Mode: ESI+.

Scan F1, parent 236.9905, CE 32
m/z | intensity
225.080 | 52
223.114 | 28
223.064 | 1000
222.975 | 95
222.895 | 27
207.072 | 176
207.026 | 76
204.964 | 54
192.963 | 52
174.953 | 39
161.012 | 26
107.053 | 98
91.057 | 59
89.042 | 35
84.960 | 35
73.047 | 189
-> Reads as siloxane background ion. The spectrum may be mixed. RT = 597 s

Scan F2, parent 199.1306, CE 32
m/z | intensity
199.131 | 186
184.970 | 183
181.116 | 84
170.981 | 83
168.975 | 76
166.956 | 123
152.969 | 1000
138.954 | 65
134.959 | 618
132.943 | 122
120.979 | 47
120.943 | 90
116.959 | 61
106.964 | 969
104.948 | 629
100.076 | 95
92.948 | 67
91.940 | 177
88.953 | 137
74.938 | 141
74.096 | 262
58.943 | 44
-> Reads as inorganic or metal-containing ion. The spectrum may be mixed. RT = 597 s

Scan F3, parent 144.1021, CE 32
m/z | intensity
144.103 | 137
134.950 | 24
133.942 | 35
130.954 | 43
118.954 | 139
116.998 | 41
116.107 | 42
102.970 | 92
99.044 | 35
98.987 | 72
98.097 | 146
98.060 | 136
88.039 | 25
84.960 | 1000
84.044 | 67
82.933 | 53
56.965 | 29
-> Composition C7H14NO2+; not identified further. Some main peaks are unassigned, so the spectrum may be mixed. The spectrum may be mixed. RT = 597 s

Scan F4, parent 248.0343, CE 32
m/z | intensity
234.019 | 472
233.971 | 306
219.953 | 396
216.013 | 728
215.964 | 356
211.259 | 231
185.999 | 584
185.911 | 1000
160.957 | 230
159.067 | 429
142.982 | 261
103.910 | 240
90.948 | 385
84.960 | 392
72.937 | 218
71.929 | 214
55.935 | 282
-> Reads as inorganic or metal-containing ion. RT = 597 s

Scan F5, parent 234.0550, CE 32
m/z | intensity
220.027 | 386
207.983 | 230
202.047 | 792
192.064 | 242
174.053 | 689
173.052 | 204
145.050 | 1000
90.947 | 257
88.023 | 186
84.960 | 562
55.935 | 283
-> Likely iron adduct ion: FeC8H18O4+. This scan alone may not settle the call. RT = 597 s

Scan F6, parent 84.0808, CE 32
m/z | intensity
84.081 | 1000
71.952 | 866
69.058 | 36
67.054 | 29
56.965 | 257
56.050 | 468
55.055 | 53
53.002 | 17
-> Composition C5H10N+; not identified further. The spectrum may be mixed. RT = 597 s

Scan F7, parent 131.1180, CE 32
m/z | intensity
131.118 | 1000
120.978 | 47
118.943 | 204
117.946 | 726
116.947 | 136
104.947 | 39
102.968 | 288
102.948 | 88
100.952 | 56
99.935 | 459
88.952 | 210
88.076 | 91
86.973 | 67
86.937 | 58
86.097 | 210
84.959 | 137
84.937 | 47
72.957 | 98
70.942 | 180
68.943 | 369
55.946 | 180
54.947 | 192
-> Reads as inorganic or metal-containing ion. The spectrum may be mixed. RT = 597 s

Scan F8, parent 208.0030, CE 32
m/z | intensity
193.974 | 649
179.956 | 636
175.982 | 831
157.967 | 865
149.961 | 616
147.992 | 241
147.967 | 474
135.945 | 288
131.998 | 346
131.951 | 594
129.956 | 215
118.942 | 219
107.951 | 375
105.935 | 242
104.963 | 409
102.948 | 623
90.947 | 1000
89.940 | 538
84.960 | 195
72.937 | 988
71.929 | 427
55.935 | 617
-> Reads as inorganic or metal-containing ion. RT = 597 s

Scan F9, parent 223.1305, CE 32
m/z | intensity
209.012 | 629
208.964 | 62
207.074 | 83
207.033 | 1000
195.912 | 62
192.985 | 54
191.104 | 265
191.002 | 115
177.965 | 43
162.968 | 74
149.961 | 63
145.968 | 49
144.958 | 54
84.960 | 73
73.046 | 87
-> Reads as siloxane background ion. The spectrum may be mixed. RT = 597 s

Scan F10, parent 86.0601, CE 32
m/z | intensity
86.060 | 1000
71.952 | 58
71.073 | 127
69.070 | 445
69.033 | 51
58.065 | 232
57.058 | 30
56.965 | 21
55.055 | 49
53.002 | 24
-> Composition C4H8NO+; not identified further. Possibly formed in the source. The spectrum may be mixed. RT = 597 s

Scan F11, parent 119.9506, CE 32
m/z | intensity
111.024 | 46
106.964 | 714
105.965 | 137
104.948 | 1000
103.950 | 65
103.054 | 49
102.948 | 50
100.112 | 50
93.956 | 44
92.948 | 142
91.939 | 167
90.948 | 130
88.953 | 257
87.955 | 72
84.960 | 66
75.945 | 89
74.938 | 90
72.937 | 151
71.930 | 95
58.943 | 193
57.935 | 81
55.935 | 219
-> Reads as inorganic or metal-containing ion. The spectrum may be mixed. RT = 597 s

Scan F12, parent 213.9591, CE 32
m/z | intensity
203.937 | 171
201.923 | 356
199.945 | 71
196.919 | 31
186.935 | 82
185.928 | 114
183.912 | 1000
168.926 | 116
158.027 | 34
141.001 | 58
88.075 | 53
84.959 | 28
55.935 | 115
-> Reads as inorganic or metal-containing ion. RT = 597 s

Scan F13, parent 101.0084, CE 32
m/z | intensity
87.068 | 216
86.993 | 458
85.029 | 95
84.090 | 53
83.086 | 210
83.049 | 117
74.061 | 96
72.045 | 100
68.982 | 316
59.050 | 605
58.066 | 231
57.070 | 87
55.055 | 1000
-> Precursor loses CH4O to 68.982. The spectrum may be mixed. RT = 598 s

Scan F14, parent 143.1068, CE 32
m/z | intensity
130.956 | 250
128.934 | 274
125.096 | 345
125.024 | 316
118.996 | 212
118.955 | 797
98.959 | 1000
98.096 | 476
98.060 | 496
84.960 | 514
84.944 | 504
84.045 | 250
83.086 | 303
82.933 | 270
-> Precursor loses H2O to 125.096, C2H4O2 to 83.086. Small ions: 125.096 C8H13O+, 98.096 C6H12N+, 98.060 C5H8NO+, 84.045 C4H6NO+, 83.086 C6H11+. Often a marker: 84.045 (glutamate or glutamine fragment); isomers are possible. The spectrum may be mixed. RT = 598 s

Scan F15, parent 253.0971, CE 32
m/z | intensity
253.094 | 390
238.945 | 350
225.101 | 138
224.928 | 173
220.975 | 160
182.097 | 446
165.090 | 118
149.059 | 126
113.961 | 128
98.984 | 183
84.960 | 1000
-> Composition C15H13N2O2+; not identified further. This scan alone may not settle the call. The spectrum may be mixed. RT = 598 s

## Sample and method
Sample origin: Homo sapiens
MS platform: Thermo Q Exactive HF-X Orbitrap
Study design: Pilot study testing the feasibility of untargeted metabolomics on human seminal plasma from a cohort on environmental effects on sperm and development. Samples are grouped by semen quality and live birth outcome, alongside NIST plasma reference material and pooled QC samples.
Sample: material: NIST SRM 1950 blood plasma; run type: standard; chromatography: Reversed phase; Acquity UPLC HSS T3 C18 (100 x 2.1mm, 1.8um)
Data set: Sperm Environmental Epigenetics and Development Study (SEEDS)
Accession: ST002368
